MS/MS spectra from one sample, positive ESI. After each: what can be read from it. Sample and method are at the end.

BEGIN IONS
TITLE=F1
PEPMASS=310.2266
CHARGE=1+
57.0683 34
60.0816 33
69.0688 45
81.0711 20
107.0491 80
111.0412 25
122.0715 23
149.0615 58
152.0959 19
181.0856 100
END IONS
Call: Formula: undetermined. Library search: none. Eluted at 981 s.

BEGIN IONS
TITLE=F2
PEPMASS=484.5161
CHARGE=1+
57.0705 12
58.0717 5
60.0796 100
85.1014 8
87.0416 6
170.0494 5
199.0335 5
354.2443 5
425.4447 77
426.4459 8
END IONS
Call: Formula: undetermined. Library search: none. Eluted at 981 s.

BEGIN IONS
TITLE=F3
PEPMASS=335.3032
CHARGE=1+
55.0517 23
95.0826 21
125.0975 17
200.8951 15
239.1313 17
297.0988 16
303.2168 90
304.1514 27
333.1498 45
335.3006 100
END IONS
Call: Ion formula C19H40N2NaO+; adduct and structure open. This ion alone may not settle the call. Much of the strong signal is not assigned to this ion. Eluted at 985 s.

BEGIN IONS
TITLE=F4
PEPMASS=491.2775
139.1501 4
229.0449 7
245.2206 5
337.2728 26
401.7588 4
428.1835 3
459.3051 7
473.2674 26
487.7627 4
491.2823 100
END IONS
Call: Mass differences fit H2O to 473.2674. Candidate ion formulas, none certain: C23H43N2O7S+ (score 0.11, explains 47%). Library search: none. Eluted at 987 s.

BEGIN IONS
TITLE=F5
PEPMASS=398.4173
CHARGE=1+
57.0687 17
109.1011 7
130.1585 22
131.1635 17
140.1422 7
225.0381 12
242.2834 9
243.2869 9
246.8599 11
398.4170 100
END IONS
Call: Ion formula C25H53N2O+; adduct and structure open. What was isolated is the M+1 isotope of that ion. Eluted at 999 s.

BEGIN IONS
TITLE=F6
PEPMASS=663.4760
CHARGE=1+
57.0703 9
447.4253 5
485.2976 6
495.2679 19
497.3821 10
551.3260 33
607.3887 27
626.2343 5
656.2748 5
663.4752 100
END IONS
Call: Ion formula probably C37H68NaO8+. This ion alone may not settle the call. Eluted at 1004 s.

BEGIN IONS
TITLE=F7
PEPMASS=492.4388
149.0575 3
167.0707 2
279.2234 3
419.3506 5 C27H47O3+ loss of C4H11N
420.7107 3
427.9211 2
437.3027 2
460.2635 2
475.4102 21 C31H55O3+ loss of NH3
492.4374 100 C31H58NO3+ (precursor)
END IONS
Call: Ion formula probably C31H58NO3+. Confidence 0.61. Eluted at 1005 s.

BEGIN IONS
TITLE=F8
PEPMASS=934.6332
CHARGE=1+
415.1737 63 C23H27O7+
471.2320 44 C34H31O2+
509.3965 34 C34H53O3+
527.2983 100 C31H43O7+
581.2356 51 C32H37O10+
619.2889 32
637.3016 60 C36H45O10+
675.3535 28
693.3577 37 C40H53O10+
731.4128 26
END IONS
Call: Ion formula probably C56H88NO10+. A better scan would help confirm this. Confidence 0.78. Eluted at 1006 s.

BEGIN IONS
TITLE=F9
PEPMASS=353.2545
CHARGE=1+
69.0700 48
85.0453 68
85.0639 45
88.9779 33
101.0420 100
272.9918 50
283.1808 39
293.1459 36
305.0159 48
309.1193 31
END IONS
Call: Formula: undetermined. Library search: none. Eluted at 1009 s.

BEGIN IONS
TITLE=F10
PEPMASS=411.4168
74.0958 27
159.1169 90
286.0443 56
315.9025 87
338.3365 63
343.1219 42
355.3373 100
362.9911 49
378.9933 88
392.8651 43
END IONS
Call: Formula: undetermined. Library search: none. Eluted at 1013 s.

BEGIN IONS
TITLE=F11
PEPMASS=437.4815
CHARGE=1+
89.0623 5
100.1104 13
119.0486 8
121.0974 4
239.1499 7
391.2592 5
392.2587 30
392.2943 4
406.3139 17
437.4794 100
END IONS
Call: Formula: undetermined. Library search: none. Eluted at 1016 s.

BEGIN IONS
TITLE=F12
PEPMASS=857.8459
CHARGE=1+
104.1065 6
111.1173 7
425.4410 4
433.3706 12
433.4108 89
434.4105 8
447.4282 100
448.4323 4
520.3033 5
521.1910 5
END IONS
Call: Formula: undetermined. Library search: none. Eluted at 1017 s.

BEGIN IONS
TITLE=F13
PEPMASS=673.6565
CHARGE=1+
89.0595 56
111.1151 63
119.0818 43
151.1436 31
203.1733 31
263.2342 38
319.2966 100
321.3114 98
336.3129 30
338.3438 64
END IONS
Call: Formula: undetermined. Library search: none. Eluted at 1017 s.

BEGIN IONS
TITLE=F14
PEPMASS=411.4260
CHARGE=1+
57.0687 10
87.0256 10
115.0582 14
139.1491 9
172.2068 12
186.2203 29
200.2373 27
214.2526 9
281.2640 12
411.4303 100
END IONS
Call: Formula: undetermined. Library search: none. Eluted at 1018 s.

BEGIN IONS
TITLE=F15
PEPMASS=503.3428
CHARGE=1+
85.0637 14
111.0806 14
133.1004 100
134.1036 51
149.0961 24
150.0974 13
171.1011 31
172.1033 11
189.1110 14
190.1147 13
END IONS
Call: Formula: undetermined. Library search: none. Eluted at 1025 s.

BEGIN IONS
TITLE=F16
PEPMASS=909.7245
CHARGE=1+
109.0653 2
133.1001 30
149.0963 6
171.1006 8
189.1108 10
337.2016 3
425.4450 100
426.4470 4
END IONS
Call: Formula: undetermined. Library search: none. Eluted at 1026 s.

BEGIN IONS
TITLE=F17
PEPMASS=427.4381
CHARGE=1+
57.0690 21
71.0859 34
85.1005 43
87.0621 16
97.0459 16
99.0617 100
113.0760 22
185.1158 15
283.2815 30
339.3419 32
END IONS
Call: Formula: undetermined. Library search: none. Eluted at 1029 s.

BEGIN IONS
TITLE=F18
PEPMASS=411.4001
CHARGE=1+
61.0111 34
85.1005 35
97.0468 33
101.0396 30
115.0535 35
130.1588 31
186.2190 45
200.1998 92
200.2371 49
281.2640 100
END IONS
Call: Formula: undetermined. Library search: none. Eluted at 1034 s.

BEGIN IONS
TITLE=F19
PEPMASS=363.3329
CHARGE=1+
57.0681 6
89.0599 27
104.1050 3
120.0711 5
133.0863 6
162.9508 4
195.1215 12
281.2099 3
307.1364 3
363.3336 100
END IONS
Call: Ion formula C21H44N2NaO+; adduct and structure open. This ion alone may not settle the call. Eluted at 1034 s.

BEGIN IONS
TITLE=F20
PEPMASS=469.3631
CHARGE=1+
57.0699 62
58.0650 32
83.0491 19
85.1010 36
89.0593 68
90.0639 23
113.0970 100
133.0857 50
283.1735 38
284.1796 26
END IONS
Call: Formula: undetermined. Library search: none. Eluted at 1040 s.

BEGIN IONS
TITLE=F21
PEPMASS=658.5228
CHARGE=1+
57.0693 38 C4H9+
99.1165 4 C7H15+
113.1302 2
127.1094 3
133.0843 3
311.2927 5 C20H39O2+
371.2780 8 C21H39O5+
497.3833 100 C29H53O6+
498.3822 11
626.8975 3
END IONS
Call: Ion C37H72NO8+, likely [M+NH4]+ of C37H68O8; structure open. Likely class: Carboxylic acids and derivatives. Confidence 0.88. Eluted at 1046 s.
Candidates for C37H68O8 [M+NH4]+, with the chance of each: CCCCC(CC)C(=O)OCC(COC(=O)C(CC)CCCC)(COC(=O)C(CC)CCCC)COC(=O)C(CC)CCCC (0.43); CCCC(CCC)C(=O)OCC(COC(=O)C(CCC)CCC)(COC(=O)C(CCC)CCC)COC(=O)C(CCC)CCC (0.13); CC(C)C(C(=O)OCC(COC(=O)C(C(C)C)C(C)C)(COC(=O)C(C(C)C)C(C)C)COC(=O)C(C(C)C)C(C)C)C(C)C (0.05); [3-octanoyloxy-2,2-bis(octanoyloxymethyl)propyl] octanoate, CCCCCCCC(=O)OCC(COC(=O)CCCCCCC)(COC(=O)CCCCCCC)COC(=O)CCCCCCC (0.04); not listed (0.35)

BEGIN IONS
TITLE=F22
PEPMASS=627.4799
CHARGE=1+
57.0695 100 C4H9+
71.0866 4
83.0489 7 C5H7O+
99.1163 23 C7H15+
127.1101 10
342.3568 4
343.3562 6 C22H47O2+
483.3654 94 C28H51O6+
484.3657 5
497.3810 13 C29H53O6+
END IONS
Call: Ion formula probably C36H67O8+. Confidence 0.83. Eluted at 1047 s.
Candidates for C36H66O8 [M+H]+, with the chance of each: 2,3,4-tris(2-ethylhexanoyloxy)butyl 2-ethylhexanoate, CCCCC(CC)C(=O)OCC(OC(=O)C(CC)CCCC)C(COC(=O)C(CC)CCCC)OC(=O)C(CC)CCCC (0.11); not listed (0.89)

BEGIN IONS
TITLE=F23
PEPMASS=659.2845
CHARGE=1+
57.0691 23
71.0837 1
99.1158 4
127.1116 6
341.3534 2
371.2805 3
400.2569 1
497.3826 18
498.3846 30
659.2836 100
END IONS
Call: Ion formula probably C33H50NaO8P2+. This ion alone may not settle the call. Eluted at 1048 s.

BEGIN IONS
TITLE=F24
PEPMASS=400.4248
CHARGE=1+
58.0654 6 C3H8N+
60.0565 2
60.0803 100 C3H10N+
209.1099 3
332.9630 2
341.3518 32 C21H45N2O+ loss of C3H9N
341.3930 4
355.2459 2
END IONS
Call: Ion formula probably C24H54N3O+. This ion alone may not settle the call. Confidence 0.77. Eluted at 1050 s.

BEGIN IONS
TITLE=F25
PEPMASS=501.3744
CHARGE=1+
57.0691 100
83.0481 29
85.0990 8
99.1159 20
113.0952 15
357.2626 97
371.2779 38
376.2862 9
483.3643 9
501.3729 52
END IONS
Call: Candidate ion formulas, none certain: C28H53O7+ (score 0.61, explains 63%). Top candidate: [M+H]+ of C28H52O7. Assuming C28H53O7+: main product ions: 483.3643 C28H51O6+, 371.2779 C21H39O5+, 357.2626 C20H37O5+, 113.0952 C7H13O+, 99.1159 C7H15+, 83.0481 C5H7O+, 57.0691 C4H9+. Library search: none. Eluted at 1050 s.

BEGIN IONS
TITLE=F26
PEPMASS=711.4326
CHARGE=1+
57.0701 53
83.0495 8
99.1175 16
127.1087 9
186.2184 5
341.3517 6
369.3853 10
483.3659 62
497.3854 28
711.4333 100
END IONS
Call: Formula: undetermined. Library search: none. Eluted at 1052 s.

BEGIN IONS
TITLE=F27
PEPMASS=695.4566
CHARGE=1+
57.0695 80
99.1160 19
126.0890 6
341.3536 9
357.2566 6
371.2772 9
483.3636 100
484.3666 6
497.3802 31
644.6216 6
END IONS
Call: Formula: undetermined. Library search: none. Eluted at 1054 s.

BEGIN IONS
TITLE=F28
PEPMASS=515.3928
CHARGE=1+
57.0698 100 C4H9+
59.0505 3
99.1163 31 C7H15+
104.1054 8
313.2710 3
325.2132 3
371.2777 85 C21H39O5+
459.3325 3
497.3778 7
497.4283 4
END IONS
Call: [M+H]+ of C29H54O7; a weak lead is CCCCC(CC)C(=O)OCC(CO)(COC(=O)C(CC)CCCC)COC(=O)C(CC)CCCC or something close to it. Likely class: Fatty Acyls. Confidence 0.50. Eluted at 1060 s.
Candidates for C29H54O7 [M+H]+, with the chance of each: CCCCC(CC)C(=O)OCC(CO)(COC(=O)C(CC)CCCC)COC(=O)C(CC)CCCC (0.31); CCCC(CCC)C(=O)OCC(CO)(COC(=O)C(CCC)CCC)COC(=O)C(CCC)CCC (in silico) (0.08); not listed (0.61)

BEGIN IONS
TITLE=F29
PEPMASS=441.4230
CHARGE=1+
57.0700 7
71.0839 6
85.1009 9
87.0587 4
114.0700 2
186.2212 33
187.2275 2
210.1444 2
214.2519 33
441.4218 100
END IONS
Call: Formula: undetermined. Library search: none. Eluted at 1060 s.

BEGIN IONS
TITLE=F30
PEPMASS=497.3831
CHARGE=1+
57.0696 100 C4H9+
99.1167 19 C7H15+
104.1057 5
105.1087 4
127.1105 3
184.0732 5
185.0748 4
497.3824 27 C29H53O6+ (precursor)
END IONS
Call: [M+H-H2O]+ of C29H54O7; a weak lead is CCCCC(CC)C(=O)OCC(CO)(COC(=O)C(CC)CCCC)COC(=O)C(CC)CCCC or something close to it. Confidence 0.51. Eluted at 1060 s.
Candidates for C29H54O7 [M+H-H2O]+, with the chance of each: CCCCC(CC)C(=O)OCC(CO)(COC(=O)C(CC)CCCC)COC(=O)C(CC)CCCC (0.30); CCCC(CCC)C(=O)OCC(CO)(COC(=O)C(CCC)CCC)COC(=O)C(CCC)CCC (in silico) (0.05); not listed (0.65)

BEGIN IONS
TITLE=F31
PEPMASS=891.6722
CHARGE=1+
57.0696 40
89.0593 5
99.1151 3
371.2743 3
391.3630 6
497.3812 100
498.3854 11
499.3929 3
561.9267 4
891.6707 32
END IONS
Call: Formula: undetermined. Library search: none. Eluted at 1064 s.

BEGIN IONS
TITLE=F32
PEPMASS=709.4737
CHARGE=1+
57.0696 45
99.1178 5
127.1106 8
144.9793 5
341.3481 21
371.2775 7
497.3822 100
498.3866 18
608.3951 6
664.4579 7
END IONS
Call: Formula: undetermined. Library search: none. Eluted at 1066 s.

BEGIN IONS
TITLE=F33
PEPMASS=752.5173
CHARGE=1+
57.0678 6
146.9783 13
233.1772 6 C15H23NO+•
369.3797 9
497.3774 6
514.2987 6
525.2684 5
569.4531 29
693.4410 24 C37H67NaO8P+ loss of C3H9N
752.5158 100 C40H76NNaO8P+ (precursor)
END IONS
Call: Ion C40H76NNaO8P+, likely [M+Na]+ of C40H76NO8P; structure open. Confidence 0.81. Eluted at 1067 s.

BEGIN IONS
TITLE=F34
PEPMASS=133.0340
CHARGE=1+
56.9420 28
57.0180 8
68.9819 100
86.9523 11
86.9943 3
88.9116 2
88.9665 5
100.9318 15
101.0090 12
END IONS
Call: Probably not a sample metabolite as such: magnesium adduct ion, MgC3H9O4+. Confidence 0.74. Eluted at 1079 s.

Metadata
Organism: Mus musculus
Instrument: 6545 Q-TOF LC/MS
Sample: latitude and longitude as deposited: 40.00 N, 83.02 W; treatment: untreated; material: bronchoalveolar lavage fluid; extract: chloroform-methanol-water (1:3:1); health: healthy
Project: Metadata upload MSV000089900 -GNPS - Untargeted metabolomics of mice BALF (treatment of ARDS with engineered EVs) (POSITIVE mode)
